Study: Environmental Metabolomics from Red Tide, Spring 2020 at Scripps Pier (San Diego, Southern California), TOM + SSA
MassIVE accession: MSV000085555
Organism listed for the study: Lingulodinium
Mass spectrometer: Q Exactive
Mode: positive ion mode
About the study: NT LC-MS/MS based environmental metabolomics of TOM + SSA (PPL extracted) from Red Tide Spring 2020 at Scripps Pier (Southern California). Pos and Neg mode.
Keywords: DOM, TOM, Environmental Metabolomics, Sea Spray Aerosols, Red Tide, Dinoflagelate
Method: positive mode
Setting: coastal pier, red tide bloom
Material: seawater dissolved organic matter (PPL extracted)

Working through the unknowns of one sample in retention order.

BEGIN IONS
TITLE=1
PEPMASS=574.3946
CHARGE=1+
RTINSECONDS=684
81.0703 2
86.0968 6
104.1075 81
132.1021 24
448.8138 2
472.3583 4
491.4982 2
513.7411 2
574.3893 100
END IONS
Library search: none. Ranked ion formulas (unconfirmed): C30H56NO9+, score 0.80. If C30H56NO9+: assigned ions: 132.1021 C6H14NO2+, 104.1075 C5H14NO+, 86.0968 C5H12N+.

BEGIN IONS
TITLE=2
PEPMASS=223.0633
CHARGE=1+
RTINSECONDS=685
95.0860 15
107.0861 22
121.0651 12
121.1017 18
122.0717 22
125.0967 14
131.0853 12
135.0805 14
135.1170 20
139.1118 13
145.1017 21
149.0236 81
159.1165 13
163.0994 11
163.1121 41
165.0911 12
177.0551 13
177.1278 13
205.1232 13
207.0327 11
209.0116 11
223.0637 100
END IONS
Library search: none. Formula: undetermined. By mass alone: 135.0805 C9H11O+, 131.0853 C10H11+, 125.0967 C8H13O+, 122.0717 C6H8N3+, 121.0651 C8H9O+, 107.0861 C8H11+, 95.0860 C7H11+.

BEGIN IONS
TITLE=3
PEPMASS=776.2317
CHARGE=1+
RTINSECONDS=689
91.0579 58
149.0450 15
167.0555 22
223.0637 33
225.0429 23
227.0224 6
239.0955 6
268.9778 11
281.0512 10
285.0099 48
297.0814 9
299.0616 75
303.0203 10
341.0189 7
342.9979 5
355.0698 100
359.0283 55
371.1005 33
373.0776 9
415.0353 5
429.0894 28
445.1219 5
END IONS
Likely siloxane background ion.

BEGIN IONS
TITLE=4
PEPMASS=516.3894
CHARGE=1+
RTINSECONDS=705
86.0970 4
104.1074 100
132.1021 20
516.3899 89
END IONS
[M+H]+ of C28H53NO7; a weak lead is LDGCC 18:1, CCCCCCCCC=CCCCCCCCC(=O)OCC(O)COC(OCC[N+](C)(C)C)C(=O)[O-] or something close to it.
Peak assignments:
- 86.0970: C5H12N+
- 104.1074: C5H14NO+
- 132.1021: C6H14NO2+
- 516.3899: C28H54NO7+ (precursor)
Possible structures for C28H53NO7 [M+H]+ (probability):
- LDGCC 18:1, CCCCCCCCC=CCCCCCCCC(=O)OCC(O)COC(OCC[N+](C)(C)C)C(=O)[O-] 63%
- none of these 37%

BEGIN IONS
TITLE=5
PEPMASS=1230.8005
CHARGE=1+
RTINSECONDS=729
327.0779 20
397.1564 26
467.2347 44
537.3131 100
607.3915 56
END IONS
Tentative composition C76H114NO8P2+. Another ion of the same compound would help confirm this. Much of the strong signal is not assigned to this ion.

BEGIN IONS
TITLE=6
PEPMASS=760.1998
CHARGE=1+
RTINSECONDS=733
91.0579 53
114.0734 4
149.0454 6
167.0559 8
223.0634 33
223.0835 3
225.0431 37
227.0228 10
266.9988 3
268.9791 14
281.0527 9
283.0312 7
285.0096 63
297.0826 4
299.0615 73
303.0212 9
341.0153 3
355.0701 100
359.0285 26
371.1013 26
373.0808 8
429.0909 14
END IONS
Likely siloxane background ion.

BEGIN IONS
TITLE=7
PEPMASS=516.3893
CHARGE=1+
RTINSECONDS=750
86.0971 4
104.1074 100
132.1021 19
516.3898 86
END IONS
[M+H]+ of C28H53NO7; a weak lead is LDGCC 18:1, CCCCCCCCC=CCCCCCCCC(=O)OCC(O)COC(OCC[N+](C)(C)C)C(=O)[O-] or something close to it.
Peak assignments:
- 86.0971: C5H12N+
- 104.1074: C5H14NO+
- 132.1021: C6H14NO2+
- 516.3898: C28H54NO7+ (precursor)
Possible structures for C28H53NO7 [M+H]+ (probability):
- LDGCC 18:1, CCCCCCCCC=CCCCCCCCC(=O)OCC(O)COC(OCC[N+](C)(C)C)C(=O)[O-] 63%
- none of these 37%

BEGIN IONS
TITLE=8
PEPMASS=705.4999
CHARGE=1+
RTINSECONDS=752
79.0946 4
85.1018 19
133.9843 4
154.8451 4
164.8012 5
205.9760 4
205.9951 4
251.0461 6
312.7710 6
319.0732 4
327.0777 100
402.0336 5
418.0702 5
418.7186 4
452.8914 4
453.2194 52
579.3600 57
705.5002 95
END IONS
Tentative composition C45H70O4P+.
Peak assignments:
- 85.1018: C6H13+
- 327.0777: C18H16O4P+
- 453.2194: C27H34O4P+
- 579.3600: C36H52O4P+
- 705.5002: C45H70O4P+ (precursor)
Possible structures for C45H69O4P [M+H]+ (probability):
- tris(2-nonylphenyl) phosphate, CCCCCCCCCc1ccccc1OP(=O)(Oc1ccccc1CCCCCCCCC)Oc1ccccc1CCCCCCCCC 9%
- tris[2-(7-methyloctyl)phenyl] phosphate, CC(C)CCCCCCc1ccccc1OP(=O)(Oc1ccccc1CCCCCCC(C)C)Oc1ccccc1CCCCCCC(C)C 7%
- tris(4-nonylphenyl) phosphate, CCCCCCCCCc1ccc(OP(=O)(Oc2ccc(CCCCCCCCC)cc2)Oc2ccc(CCCCCCCCC)cc2)cc1 7%
- CCCCCCC(C)(C)c1ccc(OP(=O)(Oc2ccc(C(C)(C)CCCCCC)cc2)Oc2ccc(C(C)(C)CCCCCC)cc2)cc1 (in silico) 4%
- none of these 73%

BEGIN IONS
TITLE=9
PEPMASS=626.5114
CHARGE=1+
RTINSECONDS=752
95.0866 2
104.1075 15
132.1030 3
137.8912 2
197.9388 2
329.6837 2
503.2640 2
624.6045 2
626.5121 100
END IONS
A weak lead: Cer 38:4;O3, C38H69NO4, [M+Na]+. Another ion of the same compound would help confirm this.
Peak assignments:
- 95.0866: C7H11+
- 104.1075: C5H14NO+
- 132.1030: C6H14NO2+
- 626.5121: C38H69NNaO4+ (precursor)

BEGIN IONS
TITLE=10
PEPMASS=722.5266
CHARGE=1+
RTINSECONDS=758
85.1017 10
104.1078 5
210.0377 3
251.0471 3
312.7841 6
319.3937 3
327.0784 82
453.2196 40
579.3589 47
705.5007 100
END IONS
Tentative composition C45H73NO4P+.
Peak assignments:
- 85.1017: C6H13+
- 327.0784: C18H16O4P+
- 453.2196: C27H34O4P+
- 579.3589: C36H52O4P+
- 705.5007: C45H70O4P+ (loss of NH3)
Possible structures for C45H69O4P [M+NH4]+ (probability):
- tris(4-nonylphenyl) phosphate, CCCCCCCCCc1ccc(OP(=O)(Oc2ccc(CCCCCCCCC)cc2)Oc2ccc(CCCCCCCCC)cc2)cc1 20%
- tris(2-nonylphenyl) phosphate, CCCCCCCCCc1ccccc1OP(=O)(Oc1ccccc1CCCCCCCCC)Oc1ccccc1CCCCCCCCC 5%
- (3-nonylphenyl) bis(4-nonylphenyl) phosphate, CCCCCCCCCc1ccc(OP(=O)(Oc2ccc(CCCCCCCCC)cc2)Oc2cccc(CCCCCCCCC)c2)cc1 3%
- CC(C)CCCCCCc1ccc(OP(=O)(Oc2ccc(CCCCCCC(C)C)cc2)Oc2ccc(CCCCCCC(C)C)cc2)cc1 (in silico) 3%
- none of these 69%

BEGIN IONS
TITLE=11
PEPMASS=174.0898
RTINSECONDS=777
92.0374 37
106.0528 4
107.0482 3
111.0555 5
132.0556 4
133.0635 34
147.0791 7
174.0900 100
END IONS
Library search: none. Formula: undetermined. Neutral losses: HCN to 147.0791. By mass alone: 132.0556 C7H6N3+.

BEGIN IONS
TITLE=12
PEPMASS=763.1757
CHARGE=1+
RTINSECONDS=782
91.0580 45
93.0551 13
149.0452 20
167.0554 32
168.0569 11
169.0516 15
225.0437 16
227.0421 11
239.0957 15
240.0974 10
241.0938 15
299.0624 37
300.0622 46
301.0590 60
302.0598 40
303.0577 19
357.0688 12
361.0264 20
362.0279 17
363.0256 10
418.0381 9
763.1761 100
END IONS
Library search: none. Formula: undetermined. By mass alone: 93.0551 C3H9O3+.

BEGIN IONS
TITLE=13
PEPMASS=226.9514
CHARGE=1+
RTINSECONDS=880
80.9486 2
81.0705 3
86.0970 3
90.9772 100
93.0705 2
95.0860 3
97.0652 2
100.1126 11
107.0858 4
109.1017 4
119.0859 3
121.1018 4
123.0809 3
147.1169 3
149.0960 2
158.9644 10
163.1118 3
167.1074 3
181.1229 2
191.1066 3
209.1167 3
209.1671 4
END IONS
Reads as salt cluster ion (C3H3O6Na4+).
